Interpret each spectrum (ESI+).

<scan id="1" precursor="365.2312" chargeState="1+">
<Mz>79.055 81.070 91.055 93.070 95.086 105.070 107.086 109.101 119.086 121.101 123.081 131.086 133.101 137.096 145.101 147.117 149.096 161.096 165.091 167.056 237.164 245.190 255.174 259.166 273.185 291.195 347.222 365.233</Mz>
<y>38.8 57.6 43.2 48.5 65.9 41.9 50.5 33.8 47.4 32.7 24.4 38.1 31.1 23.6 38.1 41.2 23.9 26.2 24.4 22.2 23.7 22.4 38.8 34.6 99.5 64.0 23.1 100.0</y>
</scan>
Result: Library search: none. No confident formula. Mass differences fit H2O to 347.222. By mass alone: 167.056 C6H7N4O2+, 161.096 C11H13O+, 149.096 C10H13O+, 147.117 C11H15+, 145.101 C11H13+, 137.096 C9H13O+, 133.101 C10H13+, 131.086 C10H11+, 123.081 C8H11O+, 121.101 C9H13+, 119.086 C9H11+, 109.101 C8H13+, 107.086 C8H11+, 105.070 C8H9+, 95.086 C7H11+, 93.070 C7H9+, 91.055 C7H7+, 81.070 C6H9+, 79.055 C6H7+. Retention 565 s.

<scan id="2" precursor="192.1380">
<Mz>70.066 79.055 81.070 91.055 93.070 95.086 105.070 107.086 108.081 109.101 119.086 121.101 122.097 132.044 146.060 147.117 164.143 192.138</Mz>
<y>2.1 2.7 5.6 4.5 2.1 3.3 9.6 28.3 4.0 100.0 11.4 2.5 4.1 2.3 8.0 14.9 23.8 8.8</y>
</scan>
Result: Ion C12H18NO+, likely [M+H]+ of C12H17NO; structure open. Retention 568 s.
Peak formulas, by exact mass: 81.070 = C6H9+ | 91.055 = C7H7+ | 105.070 = C8H9+ loss of C4H9NO | 107.086 = C8H11+ loss of C4H7NO | 109.101 = C8H13+ loss of C4H5NO | 119.086 = C9H11+ loss of C3H7NO | 122.097 = C8H12N+ loss of C4H6O | 147.117 = C11H15+ loss of CH3NO | 164.143 = C11H18N+ loss of CO | 192.138 = C12H18NO+ precursor

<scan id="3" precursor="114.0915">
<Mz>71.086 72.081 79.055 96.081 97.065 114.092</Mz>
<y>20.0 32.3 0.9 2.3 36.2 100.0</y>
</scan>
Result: Ion C6H12NO+, likely [M+H]+ of C6H11NO; structure open. Retention 568 s.
Peak formulas, by exact mass: 71.086 = C5H11+ loss of HNCO | 72.081 = C4H10N+ loss of C2H2O | 96.081 = C6H10N+ loss of H2O | 97.065 = C6H9O+ loss of NH3 | 114.092 = C6H12NO+ precursor

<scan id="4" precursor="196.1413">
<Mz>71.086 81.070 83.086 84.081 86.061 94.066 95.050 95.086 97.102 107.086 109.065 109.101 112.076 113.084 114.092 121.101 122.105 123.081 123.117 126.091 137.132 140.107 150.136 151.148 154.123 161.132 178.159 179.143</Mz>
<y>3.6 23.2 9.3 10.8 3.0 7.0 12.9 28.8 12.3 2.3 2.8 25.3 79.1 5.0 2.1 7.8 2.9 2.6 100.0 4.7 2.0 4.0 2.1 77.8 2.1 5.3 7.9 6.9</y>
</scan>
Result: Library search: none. No confident formula. By mass alone: 97.102 C7H13+, 84.081 C5H10N+, 83.086 C6H11+. Retention 578 s.

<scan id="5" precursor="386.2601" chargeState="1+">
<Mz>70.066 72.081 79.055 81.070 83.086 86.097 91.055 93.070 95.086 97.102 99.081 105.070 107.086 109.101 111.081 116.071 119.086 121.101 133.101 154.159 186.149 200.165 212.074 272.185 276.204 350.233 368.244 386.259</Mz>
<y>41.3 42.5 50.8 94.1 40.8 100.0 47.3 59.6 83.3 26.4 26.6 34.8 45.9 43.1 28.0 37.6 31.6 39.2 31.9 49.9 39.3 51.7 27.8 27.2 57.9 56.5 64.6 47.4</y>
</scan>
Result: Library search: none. No confident formula. By mass alone: 154.159 C10H20N+, 133.101 C10H13+, 121.101 C9H13+, 119.086 C9H11+, 116.071 C5H10NO2+, 111.081 C7H11O+, 109.101 C8H13+, 107.086 C8H11+, 105.070 C8H9+, 99.081 C6H11O+, 97.102 C7H13+, 95.086 C7H11+, 93.070 C7H9+, 91.055 C7H7+, 86.097 C5H12N+, 83.086 C6H11+, 81.070 C6H9+, 79.055 C6H7+. Retention 581 s.

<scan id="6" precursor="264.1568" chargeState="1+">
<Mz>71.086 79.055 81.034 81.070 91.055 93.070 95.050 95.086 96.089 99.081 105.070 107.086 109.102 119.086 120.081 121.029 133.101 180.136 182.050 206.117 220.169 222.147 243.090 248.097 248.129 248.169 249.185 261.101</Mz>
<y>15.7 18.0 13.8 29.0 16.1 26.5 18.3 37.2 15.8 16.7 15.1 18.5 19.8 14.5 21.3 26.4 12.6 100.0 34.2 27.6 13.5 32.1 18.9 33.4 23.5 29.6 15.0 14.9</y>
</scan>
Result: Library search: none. No confident formula. Mass differences fit C2H2O to 222.147. By mass alone: 109.102 C8H13+, 107.086 C8H11+, 99.081 C6H11O+, 95.086 C7H11+, 95.050 C6H7O+, 93.070 C7H9+, 81.070 C6H9+, 81.034 C5H5O+, 79.055 C6H7+. Retention 587 s.

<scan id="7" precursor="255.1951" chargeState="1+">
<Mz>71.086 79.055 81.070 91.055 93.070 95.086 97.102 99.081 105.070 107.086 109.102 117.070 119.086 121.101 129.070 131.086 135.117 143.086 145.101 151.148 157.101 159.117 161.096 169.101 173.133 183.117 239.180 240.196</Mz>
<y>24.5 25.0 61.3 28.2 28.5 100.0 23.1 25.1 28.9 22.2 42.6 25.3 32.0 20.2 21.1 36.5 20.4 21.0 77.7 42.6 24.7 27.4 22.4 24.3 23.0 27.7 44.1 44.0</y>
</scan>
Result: Tentative composition C15H27O3+. Retention 587 s.
Peak formulas, by exact mass: 71.086 = C5H11+ | 79.055 = C6H7+ | 81.070 = C6H9+ | 91.055 = C7H7+ | 93.070 = C7H9+ | 95.086 = C7H11+ | 97.102 = C7H13+ | 99.081 = C6H11O+ | 105.070 = C8H9+ | 107.086 = C8H11+ | 109.102 = C8H13+ | 117.070 = C9H9+ | 119.086 = C9H11+ | 121.101 = C9H13+ | 129.070 = C10H9+ | 131.086 = C10H11+ | 135.117 = C10H15+ | 151.148 = C11H19+ | 157.101 = C12H13+ loss of C3H14O3 | 159.117 = C12H15+ loss of C3H12O3 | 173.133 = C13H17+ loss of C2H10O3

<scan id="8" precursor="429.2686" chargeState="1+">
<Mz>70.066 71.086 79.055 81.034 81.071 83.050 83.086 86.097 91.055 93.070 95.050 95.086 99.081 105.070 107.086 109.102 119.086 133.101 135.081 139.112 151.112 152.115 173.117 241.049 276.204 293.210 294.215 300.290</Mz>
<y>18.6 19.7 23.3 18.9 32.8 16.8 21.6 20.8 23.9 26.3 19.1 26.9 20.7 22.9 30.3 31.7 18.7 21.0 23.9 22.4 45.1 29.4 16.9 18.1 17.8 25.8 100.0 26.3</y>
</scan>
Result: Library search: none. No confident formula. By mass alone: 173.117 C9H17O3+, 151.112 C10H15O+, 139.112 C9H15O+, 135.081 C9H11O+, 133.101 C10H13+, 119.086 C9H11+, 109.102 C8H13+, 107.086 C8H11+, 105.070 C8H9+, 99.081 C6H11O+, 95.086 C7H11+, 95.050 C6H7O+, 93.070 C7H9+, 91.055 C7H7+, 86.097 C5H12N+, 83.086 C6H11+. Retention 589 s.

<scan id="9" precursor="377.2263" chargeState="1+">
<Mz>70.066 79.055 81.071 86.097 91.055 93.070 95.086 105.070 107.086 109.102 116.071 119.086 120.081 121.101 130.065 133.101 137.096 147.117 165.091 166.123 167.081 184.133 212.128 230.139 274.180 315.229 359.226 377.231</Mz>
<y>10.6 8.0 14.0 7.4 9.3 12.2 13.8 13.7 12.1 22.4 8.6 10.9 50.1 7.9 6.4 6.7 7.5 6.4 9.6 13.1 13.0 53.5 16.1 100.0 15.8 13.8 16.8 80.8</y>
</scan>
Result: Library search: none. No confident formula. By mass alone: 167.081 C8H11N2O2+, 166.123 C10H16NO+, 147.117 C11H15+, 137.096 C9H13O+, 133.101 C10H13+, 130.065 C9H8N+, 121.101 C9H13+, 120.081 C8H10N+, 119.086 C9H11+, 116.071 C5H10NO2+, 109.102 C8H13+, 107.086 C8H11+, 105.070 C8H9+, 95.086 C7H11+, 93.070 C7H9+, 91.055 C7H7+, 86.097 C5H12N+, 81.071 C6H9+, 79.055 C6H7+. Retention 591 s.

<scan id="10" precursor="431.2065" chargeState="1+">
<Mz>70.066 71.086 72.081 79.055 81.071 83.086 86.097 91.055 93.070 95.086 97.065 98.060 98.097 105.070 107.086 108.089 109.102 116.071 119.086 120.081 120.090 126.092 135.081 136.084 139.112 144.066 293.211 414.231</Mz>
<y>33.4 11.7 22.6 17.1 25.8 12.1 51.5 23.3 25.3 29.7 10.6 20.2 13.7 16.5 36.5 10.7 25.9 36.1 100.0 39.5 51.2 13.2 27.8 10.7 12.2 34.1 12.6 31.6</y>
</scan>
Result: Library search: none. No confident formula. By mass alone: 144.066 C6H10NO3+, 139.112 C9H15O+, 135.081 C9H11O+, 126.092 C7H12NO+, 120.081 C8H10N+, 119.086 C9H11+, 116.071 C5H10NO2+, 109.102 C8H13+, 107.086 C8H11+, 105.070 C8H9+, 98.097 C6H12N+, 98.060 C5H8NO+, 95.086 C7H11+, 93.070 C7H9+, 91.055 C7H7+, 86.097 C5H12N+, 81.071 C6H9+. Retention 594 s.

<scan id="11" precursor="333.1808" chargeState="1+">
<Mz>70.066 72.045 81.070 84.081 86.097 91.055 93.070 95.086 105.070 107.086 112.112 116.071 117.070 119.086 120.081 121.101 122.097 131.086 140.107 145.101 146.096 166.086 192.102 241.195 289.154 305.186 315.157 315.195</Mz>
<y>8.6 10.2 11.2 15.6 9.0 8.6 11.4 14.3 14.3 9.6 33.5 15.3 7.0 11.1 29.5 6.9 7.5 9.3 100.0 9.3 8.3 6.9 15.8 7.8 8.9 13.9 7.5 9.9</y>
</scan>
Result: Ion C18H25N2O4+, likely [M+H]+ of C18H24N2O4; structure open. Retention 595 s.
Peak formulas, by exact mass: 70.066 = C4H8N+ | 72.045 = C3H6NO+ | 81.070 = C6H9+ | 84.081 = C5H10N+ | 86.097 = C5H12N+ | 91.055 = C7H7+ | 93.070 = C7H9+ | 95.086 = C7H11+ | 105.070 = C8H9+ | 107.086 = C8H11+ | 112.112 = C7H14N+ | 116.071 = C5H10NO2+ | 117.070 = C9H9+ | 119.086 = C9H11+ | 120.081 = C8H10N+ | 121.101 = C9H13+ | 122.097 = C8H12N+ | 131.086 = C10H11+ | 140.107 = C8H14NO+ | 145.101 = C11H13+ | 146.096 = C10H12N+ | 166.086 = C9H12NO2+ | 192.102 = C11H14NO2+ | 289.154 = C16H21N2O3+ loss of C2H4O | 305.186 = C17H25N2O3+ loss of CO

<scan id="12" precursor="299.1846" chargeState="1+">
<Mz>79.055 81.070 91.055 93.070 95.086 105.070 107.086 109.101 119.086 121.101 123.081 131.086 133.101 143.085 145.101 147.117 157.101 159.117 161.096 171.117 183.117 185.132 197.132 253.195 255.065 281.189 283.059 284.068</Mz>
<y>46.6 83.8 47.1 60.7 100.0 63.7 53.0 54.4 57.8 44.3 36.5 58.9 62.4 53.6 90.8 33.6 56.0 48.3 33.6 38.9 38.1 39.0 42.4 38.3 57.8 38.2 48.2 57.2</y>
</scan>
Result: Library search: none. No confident formula. By mass alone: 171.117 C13H15+, 159.117 C12H15+, 157.101 C12H13+, 147.117 C11H15+, 145.101 C11H13+, 143.085 C11H11+, 133.101 C10H13+, 131.086 C10H11+, 123.081 C8H11O+, 121.101 C9H13+, 119.086 C9H11+, 109.101 C8H13+, 107.086 C8H11+, 105.070 C8H9+, 95.086 C7H11+, 93.070 C7H9+, 91.055 C7H7+, 81.070 C6H9+, 79.055 C6H7+. Retention 603 s.

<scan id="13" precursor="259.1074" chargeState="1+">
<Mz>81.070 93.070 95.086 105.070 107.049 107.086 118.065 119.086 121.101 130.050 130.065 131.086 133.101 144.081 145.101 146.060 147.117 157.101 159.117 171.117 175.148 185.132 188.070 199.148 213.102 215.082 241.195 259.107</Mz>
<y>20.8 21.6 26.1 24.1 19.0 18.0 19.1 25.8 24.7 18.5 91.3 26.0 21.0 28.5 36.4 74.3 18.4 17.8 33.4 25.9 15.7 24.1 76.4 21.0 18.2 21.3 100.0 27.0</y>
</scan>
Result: Ion C14H15N2O3+, likely [M+H]+ of C14H14N2O3; structure open. Retention 605 s.
Peak formulas, by exact mass: 81.070 = C6H9+ | 93.070 = C7H9+ | 95.086 = C7H11+ | 105.070 = C8H9+ | 107.049 = C7H7O+ | 107.086 = C8H11+ | 118.065 = C8H8N+ | 119.086 = C9H11+ | 130.050 = C5H8NO3+ | 130.065 = C9H8N+ | 131.086 = C10H11+ | 133.101 = C10H13+ | 144.081 = C10H10N+ | 145.101 = C11H13+ | 146.060 = C9H8NO+ | 147.117 = C11H15+ | 157.101 = C12H13+ | 159.117 = C12H15+ loss of C2N2O3 | 171.117 = C13H15+ loss of CN2O3 | 188.070 = C11H10NO2+ loss of C3H5NO | 213.102 = C13H13N2O+ loss of CH2O2 | 215.082 = C12H11N2O2+ loss of C2H4O | 259.107 = C14H15N2O3+ precursor

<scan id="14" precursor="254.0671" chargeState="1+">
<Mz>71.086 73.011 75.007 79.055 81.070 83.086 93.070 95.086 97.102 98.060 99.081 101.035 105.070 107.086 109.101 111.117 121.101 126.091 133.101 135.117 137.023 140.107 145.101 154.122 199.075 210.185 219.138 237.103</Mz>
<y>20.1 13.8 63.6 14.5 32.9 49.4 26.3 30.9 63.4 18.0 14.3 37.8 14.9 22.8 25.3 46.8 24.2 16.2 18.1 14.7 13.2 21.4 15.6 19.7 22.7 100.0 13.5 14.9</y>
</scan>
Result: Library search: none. No confident formula. By mass alone: 126.091 C7H12NO+, 121.101 C9H13+, 101.035 C3H5N2O2+, 98.060 C5H8NO+, 95.086 C7H11+, 93.070 C7H9+, 81.070 C6H9+, 79.055 C6H7+. Retention 605 s.

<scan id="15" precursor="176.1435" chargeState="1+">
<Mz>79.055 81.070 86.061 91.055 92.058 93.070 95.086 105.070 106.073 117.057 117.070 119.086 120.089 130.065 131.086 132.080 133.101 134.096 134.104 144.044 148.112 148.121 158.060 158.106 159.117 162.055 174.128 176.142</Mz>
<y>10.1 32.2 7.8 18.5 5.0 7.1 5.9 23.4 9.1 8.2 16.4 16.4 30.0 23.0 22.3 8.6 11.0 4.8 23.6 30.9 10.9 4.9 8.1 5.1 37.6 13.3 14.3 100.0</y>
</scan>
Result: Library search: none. No confident formula. Mass differences fit NH3 to 159.117, C2H4 to 148.112, C2H7N to 131.086, C3H9N to 117.070. By mass alone: 174.128 C12H16N+, 159.117 C12H15+, 133.101 C10H13+, 132.080 C9H10N+, 131.086 C10H11+, 119.086 C9H11+, 117.070 C9H9+, 105.070 C8H9+, 95.086 C7H11+, 93.070 C7H9+, 91.055 C7H7+, 81.070 C6H9+, 79.055 C6H7+. Retention 607 s.

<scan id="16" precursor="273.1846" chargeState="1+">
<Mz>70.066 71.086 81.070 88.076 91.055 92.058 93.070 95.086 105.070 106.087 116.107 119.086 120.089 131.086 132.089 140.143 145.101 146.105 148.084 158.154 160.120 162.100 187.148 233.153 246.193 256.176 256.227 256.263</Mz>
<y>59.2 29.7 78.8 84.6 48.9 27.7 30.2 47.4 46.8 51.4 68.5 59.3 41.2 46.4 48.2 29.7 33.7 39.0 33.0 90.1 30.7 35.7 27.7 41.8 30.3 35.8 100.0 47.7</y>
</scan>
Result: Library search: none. No confident formula. By mass alone: 145.101 C11H13+, 140.143 C9H18N+, 131.086 C10H11+, 119.086 C9H11+, 105.070 C8H9+, 95.086 C7H11+, 93.070 C7H9+, 91.055 C7H7+, 81.070 C6H9+. Retention 607 s.

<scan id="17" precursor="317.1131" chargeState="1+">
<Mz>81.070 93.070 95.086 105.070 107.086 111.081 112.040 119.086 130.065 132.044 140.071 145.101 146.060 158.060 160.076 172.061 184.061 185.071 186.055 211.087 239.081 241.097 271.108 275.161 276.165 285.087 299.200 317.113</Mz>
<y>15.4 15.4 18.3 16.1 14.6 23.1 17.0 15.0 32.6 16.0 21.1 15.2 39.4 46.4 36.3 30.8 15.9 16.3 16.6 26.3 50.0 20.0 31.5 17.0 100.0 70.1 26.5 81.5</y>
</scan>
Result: Tentative composition C16H17N2O5+. Retention 609 s.
Peak formulas, by exact mass: 81.070 = C6H9+ | 93.070 = C7H9+ | 95.086 = C7H11+ | 105.070 = C8H9+ | 107.086 = C8H11+ | 111.081 = C7H11O+ | 112.040 = C5H6NO2+ | 119.086 = C9H11+ | 130.065 = C9H8N+ | 132.044 = C8H6NO+ | 140.071 = C7H10NO2+ | 145.101 = C11H13+ | 146.060 = C9H8NO+ | 158.060 = C10H8NO+ | 160.076 = C10H10NO+ | 172.061 = C7H10NO4+ | 184.061 = C8H10NO4+ | 185.071 = C11H9N2O+ | 186.055 = C11H8NO2+ | 211.087 = C13H11N2O+ | 239.081 = C14H11N2O2+ loss of C2H6O3 | 241.097 = C14H13N2O2+ loss of C2H4O3 | 271.108 = C15H15N2O3+ loss of CH2O2 | 285.087 = C15H13N2O4+ loss of CH4O | 317.113 = C16H17N2O5+ precursor

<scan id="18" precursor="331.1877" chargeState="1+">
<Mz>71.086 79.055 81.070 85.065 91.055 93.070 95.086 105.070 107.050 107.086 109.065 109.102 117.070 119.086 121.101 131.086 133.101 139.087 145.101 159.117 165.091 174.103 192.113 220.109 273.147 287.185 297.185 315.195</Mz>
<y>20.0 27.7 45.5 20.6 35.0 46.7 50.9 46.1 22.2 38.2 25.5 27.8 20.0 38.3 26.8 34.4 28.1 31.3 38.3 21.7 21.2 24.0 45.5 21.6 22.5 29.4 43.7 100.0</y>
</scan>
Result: Tentative composition C18H28NaO4+. Retention 617 s.
Peak formulas, by exact mass: 71.086 = C5H11+ | 79.055 = C6H7+ | 81.070 = C6H9+ | 85.065 = C5H9O+ | 91.055 = C7H7+ | 93.070 = C7H9+ | 95.086 = C7H11+ | 105.070 = C8H9+ | 107.050 = C7H7O+ | 107.086 = C8H11+ | 109.065 = C7H9O+ | 109.102 = C8H13+ | 117.070 = C9H9+ | 119.086 = C9H11+ | 121.101 = C9H13+ | 131.086 = C10H11+ | 133.101 = C10H13+ | 145.101 = C11H13+ | 159.117 = C12H15+ | 165.091 = C10H13O2+ | 273.147 = C15H22NaO3+ loss of C3H6O

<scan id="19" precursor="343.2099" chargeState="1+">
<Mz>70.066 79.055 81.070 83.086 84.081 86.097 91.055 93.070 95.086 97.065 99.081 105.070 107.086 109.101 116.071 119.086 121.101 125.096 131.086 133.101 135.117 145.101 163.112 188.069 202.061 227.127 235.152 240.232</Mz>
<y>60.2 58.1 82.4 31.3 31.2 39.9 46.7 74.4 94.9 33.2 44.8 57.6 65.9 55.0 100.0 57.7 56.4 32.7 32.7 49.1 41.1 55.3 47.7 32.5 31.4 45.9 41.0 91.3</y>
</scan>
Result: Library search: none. No confident formula. By mass alone: 163.112 C11H15O+, 145.101 C11H13+, 135.117 C10H15+, 133.101 C10H13+, 131.086 C10H11+, 125.096 C8H13O+, 121.101 C9H13+, 119.086 C9H11+, 116.071 C5H10NO2+, 109.101 C8H13+, 107.086 C8H11+, 105.070 C8H9+, 99.081 C6H11O+, 97.065 C6H9O+, 95.086 C7H11+, 93.070 C7H9+, 91.055 C7H7+, 86.097 C5H12N+, 84.081 C5H10N+, 83.086 C6H11+, 81.070 C6H9+, 79.055 C6H7+. Retention 617 s.

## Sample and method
Sample origin: Streptomyces clavuligerus
Run details: strain: ATCC 27064
Data set: Streptomyces clavuligerus Lab
